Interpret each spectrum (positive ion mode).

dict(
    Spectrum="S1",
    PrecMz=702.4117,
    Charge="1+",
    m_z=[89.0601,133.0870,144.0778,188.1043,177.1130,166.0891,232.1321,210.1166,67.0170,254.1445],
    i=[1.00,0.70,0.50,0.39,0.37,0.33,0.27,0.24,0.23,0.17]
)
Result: Formula: undetermined. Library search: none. Retention time: 774 s.

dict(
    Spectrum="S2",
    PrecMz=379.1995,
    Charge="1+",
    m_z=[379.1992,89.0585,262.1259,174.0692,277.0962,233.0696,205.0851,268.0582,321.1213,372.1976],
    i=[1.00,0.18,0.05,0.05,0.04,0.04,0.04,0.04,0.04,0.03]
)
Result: Formula: undetermined. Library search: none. Retention time: 679 s.

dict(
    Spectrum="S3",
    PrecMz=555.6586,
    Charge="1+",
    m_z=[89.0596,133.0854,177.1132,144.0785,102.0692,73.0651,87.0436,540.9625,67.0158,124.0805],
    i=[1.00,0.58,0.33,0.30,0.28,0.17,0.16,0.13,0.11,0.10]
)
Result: Formula: undetermined. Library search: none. Retention time: 745 s.

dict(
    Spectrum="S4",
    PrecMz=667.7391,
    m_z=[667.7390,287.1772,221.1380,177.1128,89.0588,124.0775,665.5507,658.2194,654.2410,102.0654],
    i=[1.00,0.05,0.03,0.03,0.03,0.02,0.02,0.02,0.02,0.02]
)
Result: Formula: undetermined. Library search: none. Retention time: 774 s.

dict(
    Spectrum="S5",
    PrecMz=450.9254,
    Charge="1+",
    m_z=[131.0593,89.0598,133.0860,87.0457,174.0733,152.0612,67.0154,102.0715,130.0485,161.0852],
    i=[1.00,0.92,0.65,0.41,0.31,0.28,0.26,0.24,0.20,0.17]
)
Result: Formula: undetermined. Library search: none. Retention time: 712 s.

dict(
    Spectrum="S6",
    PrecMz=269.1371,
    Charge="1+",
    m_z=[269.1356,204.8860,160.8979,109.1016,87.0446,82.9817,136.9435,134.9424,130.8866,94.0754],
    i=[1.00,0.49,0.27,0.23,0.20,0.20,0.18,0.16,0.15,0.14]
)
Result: Formula: undetermined. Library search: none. Retention time: 651 s.

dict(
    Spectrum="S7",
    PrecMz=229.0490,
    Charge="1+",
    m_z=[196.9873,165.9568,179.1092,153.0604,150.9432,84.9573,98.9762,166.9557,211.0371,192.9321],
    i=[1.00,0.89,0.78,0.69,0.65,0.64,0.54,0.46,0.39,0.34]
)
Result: Losses from the precursor: H2O to 211.0371. Formula: undetermined. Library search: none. Retention time: 650 s.

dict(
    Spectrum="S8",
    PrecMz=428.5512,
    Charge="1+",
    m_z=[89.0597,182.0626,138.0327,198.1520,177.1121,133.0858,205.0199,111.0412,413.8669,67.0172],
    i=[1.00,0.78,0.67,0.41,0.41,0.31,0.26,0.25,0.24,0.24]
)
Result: Formula: undetermined. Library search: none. Retention time: 703 s.

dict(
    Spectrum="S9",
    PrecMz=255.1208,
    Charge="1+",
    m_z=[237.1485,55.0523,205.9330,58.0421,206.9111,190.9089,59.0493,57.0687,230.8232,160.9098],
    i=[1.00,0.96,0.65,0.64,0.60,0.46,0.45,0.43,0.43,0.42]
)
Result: Formula: undetermined. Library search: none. Retention time: 645 s.

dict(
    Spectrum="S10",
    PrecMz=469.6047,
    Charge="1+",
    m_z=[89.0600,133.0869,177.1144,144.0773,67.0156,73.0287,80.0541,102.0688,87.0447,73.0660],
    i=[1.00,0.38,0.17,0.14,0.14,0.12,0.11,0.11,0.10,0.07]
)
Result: Formula: undetermined. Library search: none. Retention time: 719 s.

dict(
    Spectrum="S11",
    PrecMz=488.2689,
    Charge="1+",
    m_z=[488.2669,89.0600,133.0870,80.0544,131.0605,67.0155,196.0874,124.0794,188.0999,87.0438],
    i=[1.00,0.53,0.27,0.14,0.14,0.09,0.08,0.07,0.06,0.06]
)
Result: Formula: undetermined. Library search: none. Retention time: 766 s.

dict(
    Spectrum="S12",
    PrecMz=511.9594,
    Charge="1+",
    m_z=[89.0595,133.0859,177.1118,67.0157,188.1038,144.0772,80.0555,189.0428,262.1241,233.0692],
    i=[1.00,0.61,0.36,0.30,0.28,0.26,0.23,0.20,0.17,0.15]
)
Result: Formula: undetermined. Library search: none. Retention time: 730 s.

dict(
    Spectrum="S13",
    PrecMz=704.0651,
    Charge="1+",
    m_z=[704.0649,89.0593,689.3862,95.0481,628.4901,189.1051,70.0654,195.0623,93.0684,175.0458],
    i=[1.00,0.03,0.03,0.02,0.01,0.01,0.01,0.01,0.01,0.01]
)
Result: Formula: undetermined. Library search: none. Retention time: 774 s.

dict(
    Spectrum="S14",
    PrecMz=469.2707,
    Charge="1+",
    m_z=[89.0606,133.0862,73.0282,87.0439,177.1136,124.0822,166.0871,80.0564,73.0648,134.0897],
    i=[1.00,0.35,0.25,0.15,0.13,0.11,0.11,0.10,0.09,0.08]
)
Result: Best ion formula, uncertain: C27H37N2O5+. A better scan would help confirm this. (p = 0.68). Retention time: 718 s.
Peaks: 73.0282 C3H5O2+ | 73.0648 C4H9O+ | 87.0439 C4H7O2+ | 166.0871 C9H12NO2+

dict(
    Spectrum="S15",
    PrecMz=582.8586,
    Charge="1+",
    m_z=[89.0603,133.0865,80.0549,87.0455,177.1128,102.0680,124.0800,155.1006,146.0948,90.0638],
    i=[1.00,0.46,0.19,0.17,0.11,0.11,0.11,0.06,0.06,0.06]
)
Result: Formula: undetermined. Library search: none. Retention time: 695 s.

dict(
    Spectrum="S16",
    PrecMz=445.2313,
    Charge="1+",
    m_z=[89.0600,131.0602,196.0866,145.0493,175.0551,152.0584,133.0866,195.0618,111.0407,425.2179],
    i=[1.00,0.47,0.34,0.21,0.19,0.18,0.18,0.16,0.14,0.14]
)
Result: Ranked ion formulas (unconfirmed): C19H33N4O8+ (score 0.09, explains 88%). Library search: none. Retention time: 707 s.

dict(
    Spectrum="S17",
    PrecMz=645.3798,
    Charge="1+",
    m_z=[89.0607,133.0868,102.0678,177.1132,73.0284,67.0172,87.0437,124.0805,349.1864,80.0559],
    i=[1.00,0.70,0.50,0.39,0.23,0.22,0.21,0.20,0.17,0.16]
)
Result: Formula: undetermined. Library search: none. Retention time: 773 s.

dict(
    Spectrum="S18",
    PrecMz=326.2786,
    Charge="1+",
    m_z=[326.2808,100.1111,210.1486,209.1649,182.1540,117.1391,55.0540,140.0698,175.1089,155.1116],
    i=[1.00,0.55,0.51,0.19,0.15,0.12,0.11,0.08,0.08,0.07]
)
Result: C18H36N3O2+; most likely C18H35N3O2 as [M+H]+. No structure assigned. (p = 0.79). Retention time: 671 s.
Structure candidates for C18H35N3O2 [M+H]+, most likely first: C=CCCCCNC(=O)CCCCC(=O)NCCCCCCN (in silico) (13%) | other (87%)
Peaks: 55.0540 C4H7+ | 100.1111 C6H14N+ | 117.1391 C6H17N2+ | 140.0698 C7H10NO2+ (loss of C11H26N2) | 182.1540 C11H20NO+ (loss of C7H16N2O) | 209.1649 C12H21N2O+ (loss of C6H15NO) | 210.1486 C12H20NO2+ (loss of C6H16N2) | 326.2808 C18H36N3O2+ (precursor)

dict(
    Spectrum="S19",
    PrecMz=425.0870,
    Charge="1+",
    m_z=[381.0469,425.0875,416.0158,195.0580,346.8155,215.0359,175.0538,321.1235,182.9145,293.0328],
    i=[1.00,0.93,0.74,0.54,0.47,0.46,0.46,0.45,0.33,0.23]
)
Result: The ion is C20H18NaO9+. This ion alone may not settle the call. Much of the strong signal is not assigned to this ion. Retention time: 768 s.

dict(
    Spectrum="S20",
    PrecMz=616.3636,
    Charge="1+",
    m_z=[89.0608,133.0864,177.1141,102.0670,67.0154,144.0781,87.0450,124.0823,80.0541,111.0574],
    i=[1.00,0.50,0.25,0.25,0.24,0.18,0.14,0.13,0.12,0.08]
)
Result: Formula: undetermined. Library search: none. Retention time: 762 s.

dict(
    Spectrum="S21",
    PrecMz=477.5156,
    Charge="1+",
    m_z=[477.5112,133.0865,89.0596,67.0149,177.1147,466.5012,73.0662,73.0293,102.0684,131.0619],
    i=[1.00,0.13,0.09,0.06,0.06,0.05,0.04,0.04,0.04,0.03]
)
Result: Formula: undetermined. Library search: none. Retention time: 761 s.

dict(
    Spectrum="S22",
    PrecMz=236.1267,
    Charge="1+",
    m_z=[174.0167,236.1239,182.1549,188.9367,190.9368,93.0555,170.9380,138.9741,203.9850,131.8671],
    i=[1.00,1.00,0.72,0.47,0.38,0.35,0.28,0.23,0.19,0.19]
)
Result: Best ion formula, uncertain: C11H19NNaO3+. This ion alone may not settle the call. Retention time: 646 s.

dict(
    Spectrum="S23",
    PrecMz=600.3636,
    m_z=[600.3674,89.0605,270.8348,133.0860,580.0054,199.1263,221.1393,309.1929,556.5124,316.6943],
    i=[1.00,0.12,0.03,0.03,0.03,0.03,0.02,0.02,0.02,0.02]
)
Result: Formula: undetermined. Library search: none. Retention time: 759 s.

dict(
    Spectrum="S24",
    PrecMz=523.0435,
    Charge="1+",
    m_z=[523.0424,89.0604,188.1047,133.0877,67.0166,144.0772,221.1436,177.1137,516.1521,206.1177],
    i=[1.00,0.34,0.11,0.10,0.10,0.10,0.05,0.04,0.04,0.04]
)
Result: Formula: undetermined. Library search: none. Retention time: 774 s.

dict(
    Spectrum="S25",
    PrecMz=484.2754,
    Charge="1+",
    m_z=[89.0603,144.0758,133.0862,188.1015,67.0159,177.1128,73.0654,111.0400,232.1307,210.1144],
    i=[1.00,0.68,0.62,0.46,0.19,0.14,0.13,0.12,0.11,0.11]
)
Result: Formula: undetermined. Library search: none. Retention time: 763 s.

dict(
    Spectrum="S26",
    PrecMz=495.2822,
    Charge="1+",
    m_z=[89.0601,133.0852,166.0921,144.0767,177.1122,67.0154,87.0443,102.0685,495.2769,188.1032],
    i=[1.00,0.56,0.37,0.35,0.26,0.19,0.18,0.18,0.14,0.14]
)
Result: Formula: undetermined. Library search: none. Retention time: 767 s.

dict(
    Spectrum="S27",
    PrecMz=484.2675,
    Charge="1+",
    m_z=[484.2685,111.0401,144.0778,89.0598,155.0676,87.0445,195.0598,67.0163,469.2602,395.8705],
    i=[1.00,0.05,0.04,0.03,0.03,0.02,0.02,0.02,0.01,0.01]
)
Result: Formula: undetermined. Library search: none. Retention time: 720 s.

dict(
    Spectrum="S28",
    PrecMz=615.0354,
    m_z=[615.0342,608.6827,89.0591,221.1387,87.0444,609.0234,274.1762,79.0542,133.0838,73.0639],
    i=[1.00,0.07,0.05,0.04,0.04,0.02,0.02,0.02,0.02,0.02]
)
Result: Formula: undetermined. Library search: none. Retention time: 760 s.

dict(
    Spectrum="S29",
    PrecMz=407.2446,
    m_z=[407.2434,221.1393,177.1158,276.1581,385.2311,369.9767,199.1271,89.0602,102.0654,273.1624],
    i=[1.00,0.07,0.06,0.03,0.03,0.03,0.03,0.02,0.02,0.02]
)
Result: Formula: undetermined. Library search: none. Retention time: 744 s.

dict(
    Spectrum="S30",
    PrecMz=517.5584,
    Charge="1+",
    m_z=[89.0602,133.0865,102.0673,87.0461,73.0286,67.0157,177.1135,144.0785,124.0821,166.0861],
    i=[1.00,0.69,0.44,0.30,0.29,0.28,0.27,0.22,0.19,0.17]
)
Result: Formula: undetermined. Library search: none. Retention time: 776 s.

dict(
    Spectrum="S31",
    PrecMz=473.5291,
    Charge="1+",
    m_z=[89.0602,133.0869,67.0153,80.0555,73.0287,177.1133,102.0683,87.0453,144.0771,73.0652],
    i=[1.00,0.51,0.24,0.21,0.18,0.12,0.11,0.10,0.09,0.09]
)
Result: Formula: undetermined. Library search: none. Retention time: 762 s.

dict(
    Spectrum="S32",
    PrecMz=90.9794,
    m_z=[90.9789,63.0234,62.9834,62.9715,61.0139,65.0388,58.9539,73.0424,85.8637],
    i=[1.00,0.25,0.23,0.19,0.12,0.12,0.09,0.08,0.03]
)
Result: Losses from the precursor: CO to 62.9834, CH4O to 58.9539. Formula: undetermined. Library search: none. Retention time: 653 s.

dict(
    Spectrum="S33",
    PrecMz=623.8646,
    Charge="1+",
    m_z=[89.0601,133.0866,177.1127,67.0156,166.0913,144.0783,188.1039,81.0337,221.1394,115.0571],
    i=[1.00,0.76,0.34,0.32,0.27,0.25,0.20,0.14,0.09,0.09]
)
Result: Formula: undetermined. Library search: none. Retention time: 696 s.

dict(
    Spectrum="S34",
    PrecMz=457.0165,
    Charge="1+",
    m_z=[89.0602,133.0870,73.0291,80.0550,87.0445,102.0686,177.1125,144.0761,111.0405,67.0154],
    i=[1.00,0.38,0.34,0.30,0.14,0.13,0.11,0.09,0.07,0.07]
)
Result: Formula: undetermined. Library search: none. Retention time: 758 s.

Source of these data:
Organism or sample type: Mus musculus
Instrument: 6545 Q-TOF LC/MS
Study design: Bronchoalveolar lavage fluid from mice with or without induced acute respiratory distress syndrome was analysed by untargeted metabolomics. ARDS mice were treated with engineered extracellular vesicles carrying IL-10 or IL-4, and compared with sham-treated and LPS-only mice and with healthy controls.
Material: bronchoalveolar lavage fluid
Health: ARDS (acute respiratory distress syndrome)
Treatment: sham
Extract: chloroform-methanol-water (1:3:1)
Latitude and longitude as deposited: 40.00 N, 83.02 W
Dataset: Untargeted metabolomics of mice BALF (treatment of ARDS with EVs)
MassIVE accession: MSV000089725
